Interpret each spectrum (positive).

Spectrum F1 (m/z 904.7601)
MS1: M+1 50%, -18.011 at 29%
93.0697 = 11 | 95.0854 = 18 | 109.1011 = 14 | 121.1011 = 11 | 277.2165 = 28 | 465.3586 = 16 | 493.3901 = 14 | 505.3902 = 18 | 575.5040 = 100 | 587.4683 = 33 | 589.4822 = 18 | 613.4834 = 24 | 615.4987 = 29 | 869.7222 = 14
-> Best ion formula, uncertain: C55H102NO8+. Retention time: 9.6 min. Collision energy 35.
Fragment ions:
869.7222 C55H97O7+ (loss of H2O + NH3)
615.4987 C39H67O5+
589.4822 C37H65O5+
587.4683 C37H63O5+
575.5040 C37H67O4+
505.3902 C31H53O5+
493.3901 C30H53O5+
465.3586 C28H49O5+
277.2165 C18H29O2+
121.1011 C9H13+
109.1011 C8H13+
95.0854 C7H11+
93.0697 C7H9+

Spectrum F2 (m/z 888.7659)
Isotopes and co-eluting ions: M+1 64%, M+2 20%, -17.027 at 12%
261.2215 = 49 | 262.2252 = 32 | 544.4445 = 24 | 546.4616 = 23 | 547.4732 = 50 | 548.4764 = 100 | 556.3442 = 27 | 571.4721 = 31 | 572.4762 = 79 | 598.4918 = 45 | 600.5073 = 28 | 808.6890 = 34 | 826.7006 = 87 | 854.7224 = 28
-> Best ion formula, uncertain: C55H102NO7+. A better scan would help confirm this. Retention time: 9.6 min. Collision energy 35.

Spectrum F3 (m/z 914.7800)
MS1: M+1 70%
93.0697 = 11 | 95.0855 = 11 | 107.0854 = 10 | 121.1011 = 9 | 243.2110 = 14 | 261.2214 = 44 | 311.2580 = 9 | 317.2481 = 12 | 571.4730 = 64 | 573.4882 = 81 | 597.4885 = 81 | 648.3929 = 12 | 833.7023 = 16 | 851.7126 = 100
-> C57H104NO7+; most likely C57H100O7 as [M+NH4]+. No structure assigned. Likely class: Glycerolipids. (p = 0.92). Retention time: 9.7 min. Collision energy 35.
Fragment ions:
851.7126 C55H95O6+ (loss of C2H9NO)
833.7023 C55H93O5+ (loss of C2H11NO2)
597.4885 C39H65O4+
573.4882 C37H65O4+
571.4730 C37H63O4+
317.2481 C21H33O2+
311.2580 C19H35O3+
261.2214 C18H29O+
243.2110 C18H27+
121.1011 C9H13+
107.0854 C8H11+
95.0855 C7H11+
93.0697 C7H9+

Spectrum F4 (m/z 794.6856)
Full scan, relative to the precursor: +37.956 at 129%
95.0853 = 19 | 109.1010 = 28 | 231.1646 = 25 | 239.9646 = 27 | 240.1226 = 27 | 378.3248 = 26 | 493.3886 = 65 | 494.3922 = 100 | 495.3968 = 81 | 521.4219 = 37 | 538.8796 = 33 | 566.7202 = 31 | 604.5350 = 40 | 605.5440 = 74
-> Best ion formula, uncertain: C48H92NO7+. Retention time: 9.7 min. Collision energy 35.

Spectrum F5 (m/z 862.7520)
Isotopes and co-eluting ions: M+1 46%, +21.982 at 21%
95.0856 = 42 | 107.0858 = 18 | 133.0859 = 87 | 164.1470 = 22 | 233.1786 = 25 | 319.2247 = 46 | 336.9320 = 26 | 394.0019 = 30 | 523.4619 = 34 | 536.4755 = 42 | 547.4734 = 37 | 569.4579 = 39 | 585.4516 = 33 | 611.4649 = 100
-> The ion is C53H100NO7+. A better scan would help confirm this. Retention time: 9.7 min. Collision energy 35.

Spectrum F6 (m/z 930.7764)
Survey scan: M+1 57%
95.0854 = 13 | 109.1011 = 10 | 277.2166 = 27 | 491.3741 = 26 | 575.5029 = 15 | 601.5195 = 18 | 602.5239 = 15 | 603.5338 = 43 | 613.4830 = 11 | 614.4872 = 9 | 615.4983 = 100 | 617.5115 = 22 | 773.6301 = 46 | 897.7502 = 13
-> Best ion formula, uncertain: C57H104NO8+. Retention time: 9.7 min. Collision energy 35.
Fragment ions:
773.6301 C48H85O7+
615.4983 C39H67O5+
613.4830 C39H65O5+
603.5338 C39H71O4+
601.5195 C39H69O4+
575.5029 C37H67O4+
491.3741 C30H51O5+
277.2166 C18H29O2+
109.1011 C8H13+
95.0854 C7H11+

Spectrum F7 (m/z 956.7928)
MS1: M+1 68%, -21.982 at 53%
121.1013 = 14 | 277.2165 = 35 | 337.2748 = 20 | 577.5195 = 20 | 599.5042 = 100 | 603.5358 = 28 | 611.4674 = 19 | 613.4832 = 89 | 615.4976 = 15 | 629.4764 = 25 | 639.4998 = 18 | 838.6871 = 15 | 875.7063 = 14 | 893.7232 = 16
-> C59H106NO8+; most likely C59H102O8 as [M+NH4]+. No structure assigned. (p = 0.90). Retention time: 9.7 min. Collision energy 35.
Fragment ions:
893.7232 C57H97O7+ (loss of C2H9NO)
639.4998 C41H67O5+
629.4764 C39H65O6+
615.4976 C39H67O5+
613.4832 C39H65O5+
611.4674 C39H63O5+
603.5358 C39H71O4+
599.5042 C39H67O4+
577.5195 C37H69O4+
337.2748 C21H37O3+
277.2165 C18H29O2+
121.1013 C9H13+

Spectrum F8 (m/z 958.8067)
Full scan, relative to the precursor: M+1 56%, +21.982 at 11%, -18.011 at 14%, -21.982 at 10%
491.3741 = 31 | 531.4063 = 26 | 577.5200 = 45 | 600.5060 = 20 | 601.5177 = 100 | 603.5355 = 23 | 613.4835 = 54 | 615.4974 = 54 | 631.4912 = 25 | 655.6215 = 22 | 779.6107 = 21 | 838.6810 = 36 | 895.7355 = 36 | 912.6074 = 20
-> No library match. No confident formula. Retention time: 9.7 min. Collision energy 35.

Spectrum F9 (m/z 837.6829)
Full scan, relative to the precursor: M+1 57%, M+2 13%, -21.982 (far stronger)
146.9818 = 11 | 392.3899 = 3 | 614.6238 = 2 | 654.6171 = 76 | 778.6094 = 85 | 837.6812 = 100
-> Probably SM 42:1;O2, C47H95N2O6P, as [M+Na]+. (p = 0.83). Retention time: 9.7 min. Collision energy 35.
Fragment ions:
837.6812 C47H95N2NaO6P+ (precursor)
778.6094 C44H86NNaO6P+ (loss of C3H9N)
146.9818 C2H5NaO4P+

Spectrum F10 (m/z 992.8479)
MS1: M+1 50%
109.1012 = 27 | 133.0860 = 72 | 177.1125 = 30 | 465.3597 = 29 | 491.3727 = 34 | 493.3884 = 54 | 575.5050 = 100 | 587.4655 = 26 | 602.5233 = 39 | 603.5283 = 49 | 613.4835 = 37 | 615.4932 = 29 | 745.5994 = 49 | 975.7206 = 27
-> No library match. No confident formula. By mass alone: 109.1012 C8H13+. Retention time: 9.7 min. Collision energy 35.

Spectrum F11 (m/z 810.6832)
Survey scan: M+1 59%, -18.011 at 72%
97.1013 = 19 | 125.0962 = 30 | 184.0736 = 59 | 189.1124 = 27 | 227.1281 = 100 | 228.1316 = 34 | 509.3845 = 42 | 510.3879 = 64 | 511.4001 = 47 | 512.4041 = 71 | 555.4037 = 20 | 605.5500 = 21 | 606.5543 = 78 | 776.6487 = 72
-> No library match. No confident formula. By mass alone: 125.0962 C8H13O+, 97.1013 C7H13+. Retention time: 9.7 min. Collision energy 35.

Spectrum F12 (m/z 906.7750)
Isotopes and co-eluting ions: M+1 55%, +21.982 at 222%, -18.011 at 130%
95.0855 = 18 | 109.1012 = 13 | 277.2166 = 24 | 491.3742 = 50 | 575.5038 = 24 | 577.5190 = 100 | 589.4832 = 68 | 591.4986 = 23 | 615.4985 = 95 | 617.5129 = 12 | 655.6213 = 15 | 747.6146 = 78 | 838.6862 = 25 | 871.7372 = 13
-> Best ion formula, uncertain: C55H104NO8+. Retention time: 9.7 min. Collision energy 35.
Fragment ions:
871.7372 C55H99O7+ (loss of H2O + NH3)
747.6146 C46H83O7+
655.6213 C41H83O5+
617.5129 C39H69O5+
591.4986 C37H67O5+
589.4832 C37H65O5+
577.5190 C37H69O4+
575.5038 C37H67O4+
491.3742 C30H51O5+
277.2166 C18H29O2+
109.1012 C8H13+
95.0855 C7H11+

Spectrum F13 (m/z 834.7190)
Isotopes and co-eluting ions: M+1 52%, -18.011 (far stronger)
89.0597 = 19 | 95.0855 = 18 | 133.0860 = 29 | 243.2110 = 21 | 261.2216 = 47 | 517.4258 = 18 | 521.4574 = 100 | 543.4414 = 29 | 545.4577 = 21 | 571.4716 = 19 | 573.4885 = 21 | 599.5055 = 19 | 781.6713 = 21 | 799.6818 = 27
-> Best ion formula, uncertain: C51H96NO7+. Retention time: 9.7 min. Collision energy 35.
Fragment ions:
799.6818 C51H91O6+ (loss of H2O + NH3)
781.6713 C51H89O5+ (loss of 2 H2O + NH3)
573.4885 C37H65O4+
545.4577 C35H61O4+
521.4574 C33H61O4+
517.4258 C33H57O4+
261.2216 C18H29O+
243.2110 C18H27+
95.0855 C7H11+

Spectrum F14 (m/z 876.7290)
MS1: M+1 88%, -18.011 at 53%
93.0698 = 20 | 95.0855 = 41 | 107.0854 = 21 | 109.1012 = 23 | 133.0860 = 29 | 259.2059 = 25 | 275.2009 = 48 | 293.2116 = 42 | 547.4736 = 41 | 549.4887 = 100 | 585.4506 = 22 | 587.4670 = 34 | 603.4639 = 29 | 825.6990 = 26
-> Best ion formula, uncertain: C53H98NO8+. Retention time: 9.7 min. Collision energy 35.
Fragment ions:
603.4639 C37H63O6+
587.4670 C37H63O5+
549.4887 C35H65O4+
547.4736 C35H63O4+
293.2116 C18H29O3+
275.2009 C18H27O2+
259.2059 C18H27O+
109.1012 C8H13+
107.0854 C8H11+
95.0855 C7H11+
93.0698 C7H9+

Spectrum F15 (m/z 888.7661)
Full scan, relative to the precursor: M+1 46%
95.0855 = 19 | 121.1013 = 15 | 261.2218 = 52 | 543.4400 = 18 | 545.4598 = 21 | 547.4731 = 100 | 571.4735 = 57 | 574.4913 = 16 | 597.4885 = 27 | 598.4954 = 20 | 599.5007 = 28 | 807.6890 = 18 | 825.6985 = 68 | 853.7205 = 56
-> C55H102NO7+; most likely C55H98O7 as [M+NH4]+. No structure assigned. (p = 0.85). Retention time: 9.7 min. Collision energy 35.
Fragment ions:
825.6985 C53H93O6+ (loss of C2H9NO)
807.6890 C53H91O5+ (loss of C2H11NO2)
598.4954 C39H66O4+•
571.4735 C37H63O4+
547.4731 C35H63O4+
543.4400 C35H59O4+
261.2218 C18H29O+
121.1013 C9H13+
95.0855 C7H11+

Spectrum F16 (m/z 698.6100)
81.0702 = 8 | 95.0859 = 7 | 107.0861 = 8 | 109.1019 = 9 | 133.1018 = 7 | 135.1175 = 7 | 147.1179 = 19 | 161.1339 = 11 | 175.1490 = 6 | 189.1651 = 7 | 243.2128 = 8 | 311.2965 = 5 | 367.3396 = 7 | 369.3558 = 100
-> Best ion formula, uncertain: C45H80NO4+. A better scan would help confirm this. Much of the strong signal is not assigned to this ion. Retention time: 9.7 min. Collision energy 35.

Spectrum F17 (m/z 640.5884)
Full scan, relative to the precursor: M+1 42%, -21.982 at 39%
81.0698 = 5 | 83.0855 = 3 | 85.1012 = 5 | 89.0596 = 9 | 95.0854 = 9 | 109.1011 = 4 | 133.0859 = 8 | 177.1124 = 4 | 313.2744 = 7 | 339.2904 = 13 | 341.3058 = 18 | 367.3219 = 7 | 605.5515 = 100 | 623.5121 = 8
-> C39H78NO5+; most likely C39H74O5 as [M+NH4]+. No structure assigned. Likely class: Glycerolipids. (p = 1.00). Retention time: 9.7 min. Collision energy 35.
Fragment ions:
605.5515 C39H73O4+ (loss of H2O + NH3)
367.3219 C23H43O3+
341.3058 C21H41O3+
339.2904 C21H39O3+
313.2744 C19H37O3+
95.0854 C7H11+
85.1012 C6H13+
81.0698 C6H9+

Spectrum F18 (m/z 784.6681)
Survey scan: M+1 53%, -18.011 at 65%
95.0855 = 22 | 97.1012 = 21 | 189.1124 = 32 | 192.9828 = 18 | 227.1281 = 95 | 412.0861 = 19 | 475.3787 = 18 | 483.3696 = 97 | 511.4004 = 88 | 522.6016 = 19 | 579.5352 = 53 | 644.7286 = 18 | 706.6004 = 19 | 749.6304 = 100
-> Best ion formula, uncertain: C46H90NO8+. Retention time: 9.7 min. Collision energy 35.
Fragment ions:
749.6304 C46H85O7+ (loss of H2O + NH3)
706.6004 C43H80NO6+ (loss of C3H10O2)
579.5352 C37H71O4+
511.4004 C30H55O6+
483.3696 C28H51O6+
227.1281 C12H19O4+
189.1124 C9H17O4+
97.1012 C7H13+
95.0855 C7H11+

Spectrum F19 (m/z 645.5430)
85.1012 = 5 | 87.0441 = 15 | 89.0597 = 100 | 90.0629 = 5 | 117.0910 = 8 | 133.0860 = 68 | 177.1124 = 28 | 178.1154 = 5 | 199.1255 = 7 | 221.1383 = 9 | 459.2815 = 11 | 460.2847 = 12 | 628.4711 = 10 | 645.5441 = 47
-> Best ion formula, uncertain: C39H74NaO5+. The spectrum may be mixed. Retention time: 9.7 min. Collision energy 35.
Fragment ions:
645.5441 C39H74NaO5+ (precursor)
117.0910 C6H13O2+
87.0441 C4H7O2+
85.1012 C6H13+

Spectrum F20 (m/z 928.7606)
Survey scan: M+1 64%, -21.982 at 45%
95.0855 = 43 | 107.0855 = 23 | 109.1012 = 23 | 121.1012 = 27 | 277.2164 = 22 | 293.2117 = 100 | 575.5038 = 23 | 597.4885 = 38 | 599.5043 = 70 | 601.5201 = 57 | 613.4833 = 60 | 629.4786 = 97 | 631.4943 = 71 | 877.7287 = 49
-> Best ion formula, uncertain: C57H102NO8+. Retention time: 9.7 min. Collision energy 35.
Fragment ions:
631.4943 C39H67O6+
629.4786 C39H65O6+
613.4833 C39H65O5+
601.5201 C39H69O4+
599.5043 C39H67O4+
597.4885 C39H65O4+
575.5038 C37H67O4+
293.2117 C18H29O3+
277.2164 C18H29O2+
121.1012 C9H13+
109.1012 C8H13+
107.0855 C8H11+
95.0855 C7H11+

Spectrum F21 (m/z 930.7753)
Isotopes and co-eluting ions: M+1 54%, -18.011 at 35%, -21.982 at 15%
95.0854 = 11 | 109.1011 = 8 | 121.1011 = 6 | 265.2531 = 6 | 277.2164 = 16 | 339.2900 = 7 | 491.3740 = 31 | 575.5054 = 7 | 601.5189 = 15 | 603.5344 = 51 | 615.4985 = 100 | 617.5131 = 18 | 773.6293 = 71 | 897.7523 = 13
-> Best ion formula, uncertain: C57H104NO8+. Retention time: 9.7 min. Collision energy 35.
Fragment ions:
773.6293 C48H85O7+
617.5131 C39H69O5+
615.4985 C39H67O5+
603.5344 C39H71O4+
601.5189 C39H69O4+
575.5054 C37H67O4+
491.3740 C30H51O5+
339.2900 C21H39O3+
277.2164 C18H29O2+
265.2531 C18H33O+
121.1011 C9H13+
109.1011 C8H13+
95.0854 C7H11+

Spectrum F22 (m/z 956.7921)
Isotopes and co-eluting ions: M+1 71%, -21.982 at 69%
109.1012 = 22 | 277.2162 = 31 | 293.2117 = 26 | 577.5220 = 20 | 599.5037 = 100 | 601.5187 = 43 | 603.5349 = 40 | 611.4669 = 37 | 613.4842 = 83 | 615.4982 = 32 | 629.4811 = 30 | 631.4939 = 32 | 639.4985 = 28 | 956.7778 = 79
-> Best ion formula, uncertain: C57H107NNaO8+. Another ion of the same compound would help confirm this. (p = 0.80). Retention time: 9.7 min. Collision energy 35.
Fragment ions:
639.4985 C39H68NaO5+
631.4939 C39H67O6+
611.4669 C37H64NaO5+
599.5037 C39H67O4+
293.2117 C18H29O3+
277.2162 C18H29O2+
109.1012 C8H13+

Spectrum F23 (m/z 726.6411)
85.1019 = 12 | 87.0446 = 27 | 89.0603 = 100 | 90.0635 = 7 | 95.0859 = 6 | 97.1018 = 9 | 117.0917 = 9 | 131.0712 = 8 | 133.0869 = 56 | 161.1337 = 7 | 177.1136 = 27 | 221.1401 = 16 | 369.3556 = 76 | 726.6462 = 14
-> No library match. No confident formula. By mass alone: 97.1018 C7H13+, 95.0859 C7H11+, 89.0603 C4H9O2+, 87.0446 C4H7O2+. Often a marker: 89.0603 (polyethylene glycol unit); isomers are possible. The spectrum may be mixed. Retention time: 9.7 min. Collision energy 35.

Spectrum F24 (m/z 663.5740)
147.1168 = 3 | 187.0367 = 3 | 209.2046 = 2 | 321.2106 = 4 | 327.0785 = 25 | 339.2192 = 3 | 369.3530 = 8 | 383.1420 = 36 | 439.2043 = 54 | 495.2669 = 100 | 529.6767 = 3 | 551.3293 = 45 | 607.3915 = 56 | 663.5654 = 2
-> The ion is C45H75O3+. A better scan would help confirm this. Much of the strong signal is not assigned to this ion. Retention time: 9.7 min. Collision energy 35.

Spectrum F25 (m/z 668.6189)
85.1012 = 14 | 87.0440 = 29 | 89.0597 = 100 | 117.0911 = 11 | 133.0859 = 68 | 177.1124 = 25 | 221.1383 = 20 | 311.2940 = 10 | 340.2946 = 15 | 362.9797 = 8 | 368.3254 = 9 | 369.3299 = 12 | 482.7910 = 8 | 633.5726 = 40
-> C41H82NO5+; most likely C41H78O5 as [M+NH4]+. No structure assigned. (p = 0.78) The spectrum may be mixed. Retention time: 9.8 min. Collision energy 35.
Fragment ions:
311.2940 C20H39O2+
117.0911 C6H13O2+
87.0440 C4H7O2+
85.1012 C6H13+

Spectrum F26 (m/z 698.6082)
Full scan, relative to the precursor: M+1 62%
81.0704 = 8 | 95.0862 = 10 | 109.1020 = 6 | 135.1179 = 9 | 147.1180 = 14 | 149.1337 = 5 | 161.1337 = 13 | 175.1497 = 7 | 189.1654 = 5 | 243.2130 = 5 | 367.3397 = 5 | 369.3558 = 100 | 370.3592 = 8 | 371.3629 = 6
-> Best ion formula, uncertain: C45H80NO4+. A better scan would help confirm this. Much of the strong signal is not assigned to this ion. Retention time: 9.8 min. Collision energy 35.

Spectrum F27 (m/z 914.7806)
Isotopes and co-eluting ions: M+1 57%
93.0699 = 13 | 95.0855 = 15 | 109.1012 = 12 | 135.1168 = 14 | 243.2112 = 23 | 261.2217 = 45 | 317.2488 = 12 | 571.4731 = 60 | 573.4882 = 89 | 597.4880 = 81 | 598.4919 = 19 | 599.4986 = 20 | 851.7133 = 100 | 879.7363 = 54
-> C57H104NO7+; most likely C57H100O7 as [M+NH4]+. No structure assigned. Likely class: Glycerolipids. (p = 0.93). Retention time: 9.8 min. Collision energy 35.
Fragment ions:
851.7133 C55H95O6+ (loss of C2H9NO)
597.4880 C39H65O4+
573.4882 C37H65O4+
571.4731 C37H63O4+
317.2488 C21H33O2+
261.2217 C18H29O+
243.2112 C18H27+
135.1168 C10H15+
109.1012 C8H13+
95.0855 C7H11+
93.0699 C7H9+

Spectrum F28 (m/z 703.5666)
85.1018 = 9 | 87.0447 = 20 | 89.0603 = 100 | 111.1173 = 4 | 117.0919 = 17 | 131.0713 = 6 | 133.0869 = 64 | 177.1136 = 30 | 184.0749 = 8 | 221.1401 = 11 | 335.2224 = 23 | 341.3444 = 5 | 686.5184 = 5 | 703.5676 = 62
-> Best ion formula, uncertain: C42H80KO5+. Another ion of the same compound would help confirm this. (p = 0.84) The spectrum may be mixed. Retention time: 9.8 min. Collision energy 35.
Fragment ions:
703.5676 C42H80KO5+ (precursor)
131.0713 C6H11O3+
117.0919 C6H13O2+
111.1173 C8H15+
87.0447 C4H7O2+
85.1018 C6H13+

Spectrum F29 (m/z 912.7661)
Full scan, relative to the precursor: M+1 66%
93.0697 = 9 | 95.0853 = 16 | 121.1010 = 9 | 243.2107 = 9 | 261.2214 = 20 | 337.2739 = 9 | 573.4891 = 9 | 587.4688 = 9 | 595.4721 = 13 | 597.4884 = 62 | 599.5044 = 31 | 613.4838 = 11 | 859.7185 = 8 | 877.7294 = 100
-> Best ion formula, uncertain: C57H102NO7+. Retention time: 9.8 min. Collision energy 35.
Fragment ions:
877.7294 C57H97O6+ (loss of H2O + NH3)
859.7185 C57H95O5+ (loss of 2 H2O + NH3)
613.4838 C39H65O5+
599.5044 C39H67O4+
597.4884 C39H65O4+
595.4721 C39H63O4+
587.4688 C37H63O5+
573.4891 C37H65O4+
337.2739 C21H37O3+
261.2214 C18H29O+
243.2107 C18H27+
121.1010 C9H13+
95.0853 C7H11+
93.0697 C7H9+

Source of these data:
Organism or sample type: Homo sapiens
MS platform: Obitrap ID-X Tribrid
This injection: decomposition stage: Fresh; method: reversed-phase C18, positive ESI, lipidomics; clinical group: deceased body donor; time: 2-10 days (fresh, pre-placement); material: tibial bone
Project: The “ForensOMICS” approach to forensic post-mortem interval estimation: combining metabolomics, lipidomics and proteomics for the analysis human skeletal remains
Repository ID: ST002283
